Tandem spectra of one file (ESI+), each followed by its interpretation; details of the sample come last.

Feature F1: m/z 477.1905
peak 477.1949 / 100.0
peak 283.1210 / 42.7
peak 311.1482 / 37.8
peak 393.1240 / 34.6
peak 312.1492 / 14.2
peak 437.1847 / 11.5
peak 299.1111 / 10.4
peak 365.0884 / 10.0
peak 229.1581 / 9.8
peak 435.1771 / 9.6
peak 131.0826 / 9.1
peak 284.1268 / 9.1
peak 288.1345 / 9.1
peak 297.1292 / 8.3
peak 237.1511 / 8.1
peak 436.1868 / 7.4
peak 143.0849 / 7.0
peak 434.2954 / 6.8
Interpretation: Fragments with one fitting formula: 143.0849 C11H11+. Retention time: 4.1 min.

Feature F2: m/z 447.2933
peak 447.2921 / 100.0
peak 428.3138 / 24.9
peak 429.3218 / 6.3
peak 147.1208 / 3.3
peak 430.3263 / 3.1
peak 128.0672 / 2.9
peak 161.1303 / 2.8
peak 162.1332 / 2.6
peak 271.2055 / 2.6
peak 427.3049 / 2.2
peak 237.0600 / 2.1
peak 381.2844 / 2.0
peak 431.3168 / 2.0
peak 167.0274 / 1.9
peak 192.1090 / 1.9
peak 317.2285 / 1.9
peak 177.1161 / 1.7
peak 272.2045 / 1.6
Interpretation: Tentative composition C21H44NaO8+. Another ion of the same compound would help confirm this. Retention time: 4.1 min.

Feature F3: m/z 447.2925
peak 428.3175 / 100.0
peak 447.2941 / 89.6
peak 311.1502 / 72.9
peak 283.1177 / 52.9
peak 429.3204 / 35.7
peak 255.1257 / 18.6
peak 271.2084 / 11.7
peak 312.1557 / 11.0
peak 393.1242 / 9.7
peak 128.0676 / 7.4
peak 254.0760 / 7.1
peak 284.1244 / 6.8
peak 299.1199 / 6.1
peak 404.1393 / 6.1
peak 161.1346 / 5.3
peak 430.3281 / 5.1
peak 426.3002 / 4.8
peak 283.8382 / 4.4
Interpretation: Tentative composition C21H44NaO8+. Another ion of the same compound would help confirm this. Much of the strong signal is not assigned to this ion. Retention time: 4.1 min.

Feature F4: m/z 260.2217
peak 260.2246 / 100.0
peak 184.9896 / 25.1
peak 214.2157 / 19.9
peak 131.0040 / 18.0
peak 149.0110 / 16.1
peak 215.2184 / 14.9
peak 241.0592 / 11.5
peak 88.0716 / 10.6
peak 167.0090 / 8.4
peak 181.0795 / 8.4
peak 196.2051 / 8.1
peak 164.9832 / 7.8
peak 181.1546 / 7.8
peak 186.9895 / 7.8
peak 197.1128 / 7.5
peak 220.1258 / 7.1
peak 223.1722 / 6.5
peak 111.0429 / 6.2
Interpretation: Precursor loses CH2O2 to 214.2157, CH2O2 + H2O to 196.2051. Retention time: 4.1 min.

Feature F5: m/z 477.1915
peak 477.1884 / 100.0 C21H29N6O5S+ (precursor)
peak 283.1175 / 37.2
peak 449.1974 / 21.6 C20H29N6O4S+
peak 311.1472 / 14.1
peak 459.1788 / 11.4 C21H27N6O4S+
peak 254.0790 / 9.5 C7H16N3O5S+
peak 431.1688 / 8.4
peak 133.0877 / 8.1
peak 312.1508 / 7.0
peak 215.0962 / 6.6 C8H15N4OS+
peak 170.0724 / 6.1 C12H10O+•
peak 282.1144 / 5.5 C14H20NO3S+
peak 168.1035 / 5.2
peak 418.1517 / 5.2 C19H24N5O4S+
peak 269.1577 / 5.1
peak 285.1305 / 5.1
peak 219.1118 / 4.4 C12H15N2O2+
peak 111.0815 / 4.1
Interpretation: Tentative composition C21H29N6O5S+. Retention time: 4.1 min.
Chance of each structure for C21H28N6O5S [M+H]+: CCCc1nc(C)c2c(=O)[nH]c(-c3cc(S(=O)(=O)NCCNC(C)=O)ccc3OCC)nn12 (in silico): 0.11 | none of these: 0.89

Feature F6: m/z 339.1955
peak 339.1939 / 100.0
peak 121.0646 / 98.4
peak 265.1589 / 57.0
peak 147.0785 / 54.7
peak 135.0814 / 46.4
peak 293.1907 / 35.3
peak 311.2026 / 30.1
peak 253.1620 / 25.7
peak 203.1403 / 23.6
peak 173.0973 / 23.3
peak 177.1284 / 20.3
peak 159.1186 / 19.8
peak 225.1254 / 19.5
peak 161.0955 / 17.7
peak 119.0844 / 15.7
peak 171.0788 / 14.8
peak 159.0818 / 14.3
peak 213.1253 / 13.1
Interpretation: The ion is C22H27O3+. A better scan would help confirm this. Retention time: 4.2 min.

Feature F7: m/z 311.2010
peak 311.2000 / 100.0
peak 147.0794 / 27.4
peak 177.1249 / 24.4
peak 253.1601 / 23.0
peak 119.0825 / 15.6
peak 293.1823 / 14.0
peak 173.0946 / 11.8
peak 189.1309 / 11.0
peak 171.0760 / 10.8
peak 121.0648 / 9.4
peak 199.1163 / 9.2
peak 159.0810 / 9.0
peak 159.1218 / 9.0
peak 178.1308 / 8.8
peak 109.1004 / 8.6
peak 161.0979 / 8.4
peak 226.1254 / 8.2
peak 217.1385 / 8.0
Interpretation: The ion is C21H27O2+. Possibly formed in the source. Retention time: 4.2 min.

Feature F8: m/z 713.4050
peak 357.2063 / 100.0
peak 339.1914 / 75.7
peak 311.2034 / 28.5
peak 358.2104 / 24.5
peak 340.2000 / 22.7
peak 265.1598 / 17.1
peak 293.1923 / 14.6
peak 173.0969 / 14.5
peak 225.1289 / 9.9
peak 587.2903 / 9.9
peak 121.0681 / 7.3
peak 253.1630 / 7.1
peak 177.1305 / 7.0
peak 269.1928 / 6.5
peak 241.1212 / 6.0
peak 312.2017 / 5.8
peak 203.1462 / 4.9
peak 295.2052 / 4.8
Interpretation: Tentative composition C44H57O8+. Another ion of the same compound would help confirm this. Retention time: 4.2 min.

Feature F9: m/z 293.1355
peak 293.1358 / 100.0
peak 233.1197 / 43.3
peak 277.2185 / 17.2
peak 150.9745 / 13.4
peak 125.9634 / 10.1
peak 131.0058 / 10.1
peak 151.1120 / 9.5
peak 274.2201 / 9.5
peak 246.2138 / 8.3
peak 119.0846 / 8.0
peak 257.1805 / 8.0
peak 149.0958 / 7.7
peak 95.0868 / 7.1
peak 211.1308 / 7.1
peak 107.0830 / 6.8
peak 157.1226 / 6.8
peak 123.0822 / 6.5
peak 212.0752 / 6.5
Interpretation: Tentative composition C14H22NaO5+. A better scan would help confirm this. Retention time: 4.2 min.

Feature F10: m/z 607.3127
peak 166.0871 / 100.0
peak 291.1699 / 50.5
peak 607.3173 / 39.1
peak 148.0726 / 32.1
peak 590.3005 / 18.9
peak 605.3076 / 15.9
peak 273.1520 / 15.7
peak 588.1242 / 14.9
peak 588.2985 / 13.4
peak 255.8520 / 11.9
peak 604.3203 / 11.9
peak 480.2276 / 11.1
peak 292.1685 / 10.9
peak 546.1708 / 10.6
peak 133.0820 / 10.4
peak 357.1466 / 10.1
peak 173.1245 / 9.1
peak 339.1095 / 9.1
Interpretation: Tentative composition C33H43N4O7+. A better scan would help confirm this. Retention time: 4.2 min.

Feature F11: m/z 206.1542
peak 206.1532 / 100.0 C13H20NO+ (precursor)
peak 122.0956 / 42.8 C8H12N+
peak 105.0676 / 17.5
peak 194.9331 / 3.1
peak 161.0882 / 2.9
peak 201.0828 / 2.4
peak 135.9709 / 2.3
peak 129.0710 / 2.2
peak 106.0749 / 1.9
peak 102.0916 / 1.8 C5H12NO+
peak 194.0932 / 1.8
peak 124.0455 / 1.6
peak 128.0927 / 1.6
Interpretation: C13H20NO+; most likely C13H19NO as [M+H]+. No structure assigned. A better scan would help confirm this. Retention time: 4.2 min.
Chance of each structure for C13H19NO [M+H]+: 3-methyl-n-(2-phenylethyl)butanamide, CC(C)CC(=O)NCCc1ccccc1: 0.11 | N-(2-phenylethyl)pentanamide, CCCCC(=O)NCCc1ccccc1: 0.06 | 2-Methylbutyric acid 2-phenylethylamide, CCC(C)C(=O)NCCc1ccccc1: 0.03 | none of these: 0.80

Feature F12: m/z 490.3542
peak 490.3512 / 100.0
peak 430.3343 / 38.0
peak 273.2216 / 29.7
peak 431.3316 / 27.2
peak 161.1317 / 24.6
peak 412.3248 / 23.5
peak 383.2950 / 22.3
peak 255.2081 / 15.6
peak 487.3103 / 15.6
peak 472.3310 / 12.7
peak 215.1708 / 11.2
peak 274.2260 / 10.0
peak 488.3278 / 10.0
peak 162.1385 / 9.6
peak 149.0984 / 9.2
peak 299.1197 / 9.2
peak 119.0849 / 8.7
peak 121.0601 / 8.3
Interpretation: Tentative composition C29H48NO5+. Retention time: 4.2 min.

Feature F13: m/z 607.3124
peak 166.0856 / 100.0 C9H12NO2+
peak 291.1670 / 84.7
peak 607.3123 / 52.1 C33H43N4O7+ (precursor)
peak 148.0754 / 42.1 C9H10NO+
peak 357.1477 / 18.6 C24H21O3+
peak 149.0775 / 14.9
peak 273.1572 / 14.4
peak 177.1151 / 13.3 C11H15NO+•
peak 480.2253 / 13.3 C30H30N3O3+
peak 133.0852 / 11.7
peak 482.2353 / 10.9
peak 359.1560 / 10.0 C14H23N4O7+
peak 604.3089 / 10.0
peak 283.1154 / 9.5
peak 452.2243 / 9.5
peak 529.1993 / 9.5
peak 588.2868 / 9.5
peak 80.0562 / 8.4
Interpretation: Tentative composition C33H43N4O7+. A better scan would help confirm this. Retention time: 4.3 min.

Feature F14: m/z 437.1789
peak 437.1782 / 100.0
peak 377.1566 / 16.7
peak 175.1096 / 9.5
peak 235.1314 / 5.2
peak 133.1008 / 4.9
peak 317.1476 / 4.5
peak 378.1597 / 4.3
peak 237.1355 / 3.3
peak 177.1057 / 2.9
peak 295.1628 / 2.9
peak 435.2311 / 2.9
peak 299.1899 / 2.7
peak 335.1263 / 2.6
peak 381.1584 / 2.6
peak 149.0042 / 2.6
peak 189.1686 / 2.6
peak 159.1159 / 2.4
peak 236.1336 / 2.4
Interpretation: The ion is C20H30NaO9+. A better scan would help confirm this. Retention time: 4.3 min.

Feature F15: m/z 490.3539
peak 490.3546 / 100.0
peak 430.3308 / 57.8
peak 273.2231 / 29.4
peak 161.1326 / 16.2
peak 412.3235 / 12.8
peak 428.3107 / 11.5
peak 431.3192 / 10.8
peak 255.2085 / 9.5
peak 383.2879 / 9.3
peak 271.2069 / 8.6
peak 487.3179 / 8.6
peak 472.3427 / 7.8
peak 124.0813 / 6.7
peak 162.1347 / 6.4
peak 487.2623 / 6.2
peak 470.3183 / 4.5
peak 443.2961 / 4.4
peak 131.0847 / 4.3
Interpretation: The ion is C29H48NO5+. Retention time: 4.3 min.

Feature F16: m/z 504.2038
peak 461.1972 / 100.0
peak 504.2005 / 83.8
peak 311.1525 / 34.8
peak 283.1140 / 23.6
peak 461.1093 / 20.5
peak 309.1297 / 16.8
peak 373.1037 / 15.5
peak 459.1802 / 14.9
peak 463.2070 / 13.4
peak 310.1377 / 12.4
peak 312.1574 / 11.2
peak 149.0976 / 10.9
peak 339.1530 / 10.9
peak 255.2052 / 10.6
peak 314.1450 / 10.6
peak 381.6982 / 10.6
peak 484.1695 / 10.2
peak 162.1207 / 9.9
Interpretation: Precursor loses HNCO to 461.1972, CH3NO to 459.1802. Retention time: 4.3 min.

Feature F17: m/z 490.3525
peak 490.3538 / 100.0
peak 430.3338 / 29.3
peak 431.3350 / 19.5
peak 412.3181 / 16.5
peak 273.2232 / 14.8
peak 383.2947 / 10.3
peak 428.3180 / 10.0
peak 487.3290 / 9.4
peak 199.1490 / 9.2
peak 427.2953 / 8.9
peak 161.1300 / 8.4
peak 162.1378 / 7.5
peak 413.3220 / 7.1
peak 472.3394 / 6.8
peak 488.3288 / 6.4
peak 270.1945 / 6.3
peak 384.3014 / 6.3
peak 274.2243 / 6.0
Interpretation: Tentative composition C29H48NO5+. Retention time: 4.3 min.

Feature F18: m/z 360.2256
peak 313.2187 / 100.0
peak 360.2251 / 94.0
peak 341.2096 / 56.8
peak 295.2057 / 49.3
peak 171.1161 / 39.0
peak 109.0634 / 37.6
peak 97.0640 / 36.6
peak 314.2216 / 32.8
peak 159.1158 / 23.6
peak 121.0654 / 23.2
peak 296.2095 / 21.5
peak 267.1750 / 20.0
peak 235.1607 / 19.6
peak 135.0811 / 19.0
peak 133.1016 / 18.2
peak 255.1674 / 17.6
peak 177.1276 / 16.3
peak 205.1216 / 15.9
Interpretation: Fragments with one fitting formula: 171.1161 C13H15+, 159.1158 C12H15+, 135.0811 C9H11O+, 133.1016 C10H13+, 121.0654 C8H9O+. Retention time: 4.3 min.

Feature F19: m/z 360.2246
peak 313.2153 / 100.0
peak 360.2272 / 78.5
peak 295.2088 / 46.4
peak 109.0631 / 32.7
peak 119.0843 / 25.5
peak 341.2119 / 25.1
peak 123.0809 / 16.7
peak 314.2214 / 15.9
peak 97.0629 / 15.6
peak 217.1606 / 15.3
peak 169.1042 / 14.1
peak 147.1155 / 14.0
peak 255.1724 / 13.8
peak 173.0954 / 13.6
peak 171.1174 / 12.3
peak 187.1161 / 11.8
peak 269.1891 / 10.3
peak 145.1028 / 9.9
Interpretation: Fragments with one fitting formula: 123.0809 C8H11O+. Retention time: 4.3 min.

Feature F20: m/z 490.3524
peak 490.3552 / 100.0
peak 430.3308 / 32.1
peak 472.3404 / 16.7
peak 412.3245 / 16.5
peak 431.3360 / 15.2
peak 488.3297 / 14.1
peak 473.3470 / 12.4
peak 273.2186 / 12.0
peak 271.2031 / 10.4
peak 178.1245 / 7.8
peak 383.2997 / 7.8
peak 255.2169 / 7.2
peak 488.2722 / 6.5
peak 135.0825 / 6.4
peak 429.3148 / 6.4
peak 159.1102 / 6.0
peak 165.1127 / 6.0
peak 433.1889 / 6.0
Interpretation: The ion is C29H48NO5+. Retention time: 4.3 min.

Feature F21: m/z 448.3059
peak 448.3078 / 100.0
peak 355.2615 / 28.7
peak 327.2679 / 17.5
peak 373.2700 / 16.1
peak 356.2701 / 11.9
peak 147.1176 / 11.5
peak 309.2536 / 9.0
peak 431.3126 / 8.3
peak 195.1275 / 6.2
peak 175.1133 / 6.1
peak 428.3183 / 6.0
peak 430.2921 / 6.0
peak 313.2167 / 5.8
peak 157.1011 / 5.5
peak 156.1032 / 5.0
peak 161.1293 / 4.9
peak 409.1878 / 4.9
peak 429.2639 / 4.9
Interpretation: The ion is C26H42NO5+. Retention time: 4.3 min.

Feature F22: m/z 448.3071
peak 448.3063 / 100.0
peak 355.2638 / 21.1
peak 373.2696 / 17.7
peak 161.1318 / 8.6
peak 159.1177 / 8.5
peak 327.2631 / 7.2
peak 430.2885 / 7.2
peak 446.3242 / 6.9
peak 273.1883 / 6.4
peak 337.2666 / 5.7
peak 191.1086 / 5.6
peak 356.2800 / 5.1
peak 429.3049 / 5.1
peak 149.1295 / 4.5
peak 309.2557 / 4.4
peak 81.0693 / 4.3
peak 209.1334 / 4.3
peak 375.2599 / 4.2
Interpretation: Tentative composition C26H42NO5+. Retention time: 4.3 min.

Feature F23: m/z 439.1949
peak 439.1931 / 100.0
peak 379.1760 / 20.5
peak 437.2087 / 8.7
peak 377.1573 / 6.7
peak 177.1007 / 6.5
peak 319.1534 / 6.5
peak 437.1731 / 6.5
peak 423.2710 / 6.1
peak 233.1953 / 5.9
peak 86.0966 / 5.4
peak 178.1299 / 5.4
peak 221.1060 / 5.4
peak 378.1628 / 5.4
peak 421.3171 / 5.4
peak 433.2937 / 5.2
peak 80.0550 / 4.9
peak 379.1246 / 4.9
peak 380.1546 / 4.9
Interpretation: Fragments with one fitting formula: 86.0966 C5H12N+. Retention time: 4.3 min.

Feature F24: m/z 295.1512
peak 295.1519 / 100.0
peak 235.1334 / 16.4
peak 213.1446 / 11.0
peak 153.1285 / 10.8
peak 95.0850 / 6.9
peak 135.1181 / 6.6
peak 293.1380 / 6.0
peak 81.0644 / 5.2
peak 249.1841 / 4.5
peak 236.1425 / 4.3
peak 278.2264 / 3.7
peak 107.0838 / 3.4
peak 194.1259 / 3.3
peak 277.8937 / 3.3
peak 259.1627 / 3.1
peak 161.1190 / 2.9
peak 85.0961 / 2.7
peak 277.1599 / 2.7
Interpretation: Tentative composition C14H24NaO5+. Retention time: 4.3 min.

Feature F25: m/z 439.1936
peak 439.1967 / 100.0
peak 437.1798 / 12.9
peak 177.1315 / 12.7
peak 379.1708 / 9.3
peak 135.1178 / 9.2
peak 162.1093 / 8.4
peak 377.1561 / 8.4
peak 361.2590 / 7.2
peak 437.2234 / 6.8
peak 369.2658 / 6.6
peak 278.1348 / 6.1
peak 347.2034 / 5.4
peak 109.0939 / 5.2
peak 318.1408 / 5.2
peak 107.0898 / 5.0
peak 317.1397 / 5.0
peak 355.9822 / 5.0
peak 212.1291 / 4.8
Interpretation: Precursor loses C2H4O2 to 379.1708. Retention time: 4.4 min.

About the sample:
Organism or sample type: Homo sapiens
Instrument: maXis impact HD
Study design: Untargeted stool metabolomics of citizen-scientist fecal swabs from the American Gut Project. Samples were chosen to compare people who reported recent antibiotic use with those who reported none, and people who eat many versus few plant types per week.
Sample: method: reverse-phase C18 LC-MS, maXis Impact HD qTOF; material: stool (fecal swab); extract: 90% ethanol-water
Title: American Gut Phase 1 - Metabolomics
